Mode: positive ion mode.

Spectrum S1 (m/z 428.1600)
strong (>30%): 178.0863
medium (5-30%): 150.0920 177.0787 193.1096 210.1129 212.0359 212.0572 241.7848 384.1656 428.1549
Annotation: Ranked ion formulas (unconfirmed): C25H22N3O4+ (64% of fragment height). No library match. RT 1.5 min.

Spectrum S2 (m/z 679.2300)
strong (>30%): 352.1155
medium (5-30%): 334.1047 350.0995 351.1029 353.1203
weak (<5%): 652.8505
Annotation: Ranked ion formulas (unconfirmed): C26H39N4O17+ (94% of fragment height). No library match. RT 3.0 min.

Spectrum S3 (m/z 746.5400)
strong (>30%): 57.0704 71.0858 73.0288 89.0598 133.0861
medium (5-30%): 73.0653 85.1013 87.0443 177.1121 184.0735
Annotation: Low-mass fragments fit 89.0598 C4H9O2+, 87.0443 C4H7O2+, 85.1013 C6H13+, 73.0288 C3H5O2+, 71.0858 C5H11+, 57.0704 C4H9+. Often a marker: 89.0598 (polyethylene glycol unit); isomers are possible. Ranked ion formulas (unconfirmed): C40H76NO11+ (77% of fragment height). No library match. RT 4.6 min.

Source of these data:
Organism: Homo sapiens
MS platform: Q Exactive
Sample: run type: standard; method: C18 reverse phase, positive ESI, Q Exactive; extract: ethanol-water (9:1)
